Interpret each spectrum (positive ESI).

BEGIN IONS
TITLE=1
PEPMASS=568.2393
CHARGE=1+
137.0596 30 C8H9O2+
167.0702 18 C9H11O3+
173.0599 14 C11H9O2+
175.0753 63 C11H11O2+
187.0753 15 C12H11O2+
205.0858 100 C12H13O3+
217.0858 24 C13H13O3+
235.0961 48 C13H15O4+
247.0964 9 C14H15O4+
265.1067 35 C14H17O5+
300.0992 7
341.1398 7
353.1381 14
371.1484 29 C21H23O6+
END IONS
[M+NH4]+ of C27H34O12; a weak lead is Isoeucommin A, COc1cc(C2OCC3C(c4cc(OC)c(O)c(OC)c4)OCC23)ccc1OC1OC(CO)C(O)C(O)C1O or something close to it. Likely class: Lignan glycosides. (p = 0.52). Elutes at 4.8 min.
Candidates for C27H34O12 [M+NH4]+, with the chance of each: Isoeucommin A, COc1cc(C2OCC3C(c4cc(OC)c(O)c(OC)c4)OCC23)ccc1OC1OC(CO)C(O)C(O)C1O 0.26; Eucommin A, COc1cc(C2OCC3C(c4cc(OC)c(OC5OC(CO)C(O)C(O)C5O)c(OC)c4)OCC23)ccc1O 0.11; other 0.63

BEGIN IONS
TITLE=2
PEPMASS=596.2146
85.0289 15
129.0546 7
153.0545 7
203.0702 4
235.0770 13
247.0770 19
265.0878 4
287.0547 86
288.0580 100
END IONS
Low-mass fragments fit 153.0545 C8H9O3+, 129.0546 C6H9O3+, 85.0289 C4H5O2+. Elutes at 4.5 min.

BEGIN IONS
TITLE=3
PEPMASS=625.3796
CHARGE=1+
81.0703 44 C6H9+
95.0859 65 C7H11+
109.1016 34 C8H13+
123.1170 78 C9H15+
135.1169 34 C10H15+
137.1324 49 C10H17+
139.1118 33 C9H15O+
149.1324 93 C11H17+
157.1224 36 C9H17O2+
305.2473 100 C20H33O2+
413.2657 34
431.2797 58
449.2900 62
467.3015 45
END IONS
Best ion formula, uncertain: C30H57O13+. (p = 0.70). Elutes at 4.8 min.

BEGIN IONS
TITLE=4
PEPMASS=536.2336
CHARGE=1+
85.0289 32 C4H5O2+
97.0288 8 C5H5O2+
127.0390 15 C6H7O3+
145.0495 30 C6H9O4+
154.0623 3
163.0601 7 C6H11O5+
163.0753 14 C10H11O2+
195.1014 100 C11H15O3+
END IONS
[M+NH4]+ of C23H34O13; a weak lead is C=CCc1cc(OC)c(OC2OC(COC3OC(CO)C(O)C(O)C3O)C(O)C(O)C2O)c(OC)c1 or something close to it. (p = 0.52). Elutes at 4.6 min.
Candidates for C23H34O13 [M+NH4]+, with the chance of each: C=CCc1cc(OC)c(OC2OC(COC3OC(CO)C(O)C(O)C3O)C(O)C(O)C2O)c(OC)c1 0.23; other 0.77

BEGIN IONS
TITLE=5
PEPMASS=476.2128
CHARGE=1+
69.0341 28 C4H5O+
71.0498 3
83.0496 15 C5H7O+
85.0289 5 C4H5O2+
91.0547 5 C7H7+
111.0443 27 C6H7O2+
129.0546 89 C6H9O3+
189.0756 100 C8H13O5+
END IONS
[M+NH4]+ of C21H30O11; a weak lead is CC(=O)OC1C(OCc2ccccc2)OC(CO)C(O)C1OC1OC(C)C(O)C(O)C1O or something close to it. (p = 0.52). Elutes at 4.7 min.

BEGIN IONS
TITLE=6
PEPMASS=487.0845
185.0420 14 C6H10NaO5+
324.0236 2 C15H9NaO7+•
325.0316 10 C15H10NaO7+
333.0795 1
335.0945 9
487.0850 100 precursor
END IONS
Likely Hyperoside, O=c1c(OC2OC(CO)C(O)C(O)C2O)c(-c2ccc(O)c(O)c2)oc2cc(O)cc(O)c12 or a close isomer (C21H20O12, [M+Na]+). Likely class: Flavonoids. (p = 0.90). Elutes at 4.5 min.
Candidates for C21H20O12 [M+Na]+, with the chance of each: Hyperoside, O=c1c(OC2OC(CO)C(O)C(O)C2O)c(-c2ccc(O)c(O)c2)oc2cc(O)cc(O)c12 0.17; Isoquercitroside, O=c1c(OC2OC(C(O)CO)C(O)C2O)c(-c2ccc(O)c(O)c2)oc2cc(O)cc(O)c12 0.08; other 0.75

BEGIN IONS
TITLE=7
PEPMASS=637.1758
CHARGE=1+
69.0341 24 C4H5O+
83.0497 8 C5H7O+
85.0290 4
111.0443 11 C6H7O2+
129.0547 37 C6H9O3+
189.0756 10 C8H13O5+
303.0497 100 C15H11O7+
449.1076 9 C21H21O11+
END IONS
[M+H]+ of C29H32O16; a weak lead is Quercetin 3-(4''-acetylrhamnoside) 7-rhamnoside, CC(=O)OC1C(C)OC(Oc2c(-c3ccc(O)c(O)c3)oc3cc(OC4OC(C)C(O)C(O)C4O)cc(O)c3c2=O)C(O)C1O or something close to it. (p = 0.54). Elutes at 4.7 min.
Candidates for C29H32O16 [M+H]+, with the chance of each: Quercetin 3-(4''-acetylrhamnoside) 7-rhamnoside, CC(=O)OC1C(C)OC(Oc2c(-c3ccc(O)c(O)c3)oc3cc(OC4OC(C)C(O)C(O)C4O)cc(O)c3c2=O)C(O)C1O 0.54; other 0.46

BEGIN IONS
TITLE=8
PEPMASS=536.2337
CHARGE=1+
85.0289 32 C4H5O2+
97.0287 8 C5H5O2+
127.0391 15 C6H7O3+
145.0495 30 C6H9O4+
154.0623 3
163.0601 8 C6H11O5+
163.0753 15 C10H11O2+
195.1015 100 C11H15O3+
END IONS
[M+NH4]+ of C23H34O13; a weak lead is C=CCc1cc(OC)c(OC2OC(COC3OC(CO)C(O)C(O)C3O)C(O)C(O)C2O)c(OC)c1 or something close to it. (p = 0.52). Elutes at 4.6 min.
Candidates for C23H34O13 [M+NH4]+, with the chance of each: C=CCc1cc(OC)c(OC2OC(COC3OC(CO)C(O)C(O)C3O)C(O)C(O)C2O)c(OC)c1 0.23; other 0.77

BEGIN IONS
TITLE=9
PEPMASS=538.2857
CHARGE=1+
71.0498 11 C4H7O+
85.0288 18 C4H5O2+
123.1169 16 C9H15+
127.0389 11 C6H7O3+
137.0596 35 C8H9O2+
145.0494 27 C6H9O4+
151.1117 63 C10H15O+
161.0598 9 C10H9O2+
169.1223 32 C10H17O2+
175.0751 11 C11H11O2+
251.1060 16 C17H15O2+
279.1013 54 C18H15O3+
311.1276 100
538.2852 49 precursor
END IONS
Best ion formula, uncertain: C24H44NO12+. (p = 0.57). Elutes at 4.5 min.

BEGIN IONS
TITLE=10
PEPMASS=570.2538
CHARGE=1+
85.0289 4
137.0597 5 C8H9O2+
167.0701 11 C9H11O3+
177.0910 18 C11H13O2+
181.0858 15 C10H13O3+
189.0910 13 C12H13O2+
193.0857 12 C11H13O3+
207.1013 8 C12H15O3+
221.1166 5 C13H17O3+
285.1117 5 C17H17O4+
315.1221 4
317.1382 11 C18H21O5+
343.1538 15 C20H23O5+
361.1641 100 C20H25O6+
END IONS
[M+NH4]+ of C27H36O12; a weak lead is COc1cc(C2Oc3c(OC)cc(CCCO)cc3C2COC2OC(CO)C(O)C(O)C2O)cc(OC)c1O or something close to it. Likely class: 2-arylbenzofuran flavonoids. (p = 0.52). Elutes at 4.6 min.

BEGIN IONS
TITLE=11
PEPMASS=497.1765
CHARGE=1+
69.0705 10 C5H9+
150.0549 36 C8H8NO2+
218.1173 9 C13H16NO2+
234.1127 3
246.1123 12 C14H16NO3+
289.1180 8 C15H17N2O4+
317.1129 32 C16H17N2O5+
335.1234 100 C16H19N2O6+
END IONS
Ion C22H29N2O11+, likely [M+H]+ of C22H28N2O11; structure open. (p = 0.72). Elutes at 4.8 min.

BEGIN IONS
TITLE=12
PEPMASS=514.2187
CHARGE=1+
164.1069 14 C10H14NO+
192.1018 90 C11H14NO2+
263.1016 5
291.0972 20 C14H15N2O5+
313.1176 6 C17H17N2O4+
323.1237 100 C15H19N2O6+
341.1126 10 C18H17N2O5+
349.1384 4 C17H21N2O6+
373.1391 80 C19H21N2O6+
375.1192 8 C18H19N2O7+
377.1337 4 C18H21N2O7+
482.1930 23 C25H28N3O7+ loss of CH4O
496.2082 6 C26H30N3O7+ loss of H2O
514.2167 50 precursor
END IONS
Best ion formula, uncertain: C26H32N3O8+. (p = 0.51). Elutes at 4.7 min.

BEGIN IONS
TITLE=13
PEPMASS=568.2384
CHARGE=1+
137.0596 36 C8H9O2+
167.0702 17 C9H11O3+
173.0595 18 C11H9O2+
175.0752 72 C11H11O2+
187.0751 18 C12H11O2+
205.0857 100 C12H13O3+
217.0857 26 C13H13O3+
235.0962 41 C13H15O4+
247.0964 10 C14H15O4+
265.1068 25 C14H17O5+
300.0988 8
341.1382 8 C20H21O5+
353.1381 15
371.1483 23 C21H23O6+
END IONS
[M+NH4]+ of C27H34O12; a weak lead is Isoeucommin A, COc1cc(C2OCC3C(c4cc(OC)c(O)c(OC)c4)OCC23)ccc1OC1OC(CO)C(O)C(O)C1O or something close to it. Likely class: Lignan glycosides. (p = 0.52). Elutes at 4.7 min.
Candidates for C27H34O12 [M+NH4]+, with the chance of each: Isoeucommin A, COc1cc(C2OCC3C(c4cc(OC)c(O)c(OC)c4)OCC23)ccc1OC1OC(CO)C(O)C(O)C1O 0.26; Eucommin A, COc1cc(C2OCC3C(c4cc(OC)c(OC5OC(CO)C(O)C(O)C5O)c(OC)c4)OCC23)ccc1O 0.11; other 0.63

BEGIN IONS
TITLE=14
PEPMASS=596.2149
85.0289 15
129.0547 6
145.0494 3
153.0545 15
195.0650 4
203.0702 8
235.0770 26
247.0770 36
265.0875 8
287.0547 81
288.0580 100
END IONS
Low-mass fragments fit 153.0545 C8H9O3+, 129.0547 C6H9O3+, 85.0289 C4H5O2+. Elutes at 4.5 min.

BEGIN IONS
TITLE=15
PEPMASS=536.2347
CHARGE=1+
85.0289 30 C4H5O2+
97.0289 7 C5H5O2+
127.0390 12 C6H7O3+
135.1168 5 C10H15+
136.1203 3
145.0495 27 C6H9O4+
163.0603 5 C6H11O5+
163.0754 16 C10H11O2+
193.1584 6 C13H21O+
194.1623 5
195.1015 100 C11H15O3+
211.1689 6 C13H23O2+
212.1734 6
299.0608 6 C9H15O11+
END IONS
[M+NH4]+ of C23H34O13; a weak lead is C=CCc1cc(OC)c(OC2OC(COC3OC(CO)C(O)C(O)C3O)C(O)C(O)C2O)c(OC)c1 or something close to it. (p = 0.52). Elutes at 4.7 min.
Candidates for C23H34O13 [M+NH4]+, with the chance of each: C=CCc1cc(OC)c(OC2OC(COC3OC(CO)C(O)C(O)C3O)C(O)C(O)C2O)c(OC)c1 0.23; other 0.77

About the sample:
Organism or sample type: Amelanchier arborea
Acquired on: Orbitrap Fusion
Setting: botanical garden, adult live plants
Material: leaf
Study: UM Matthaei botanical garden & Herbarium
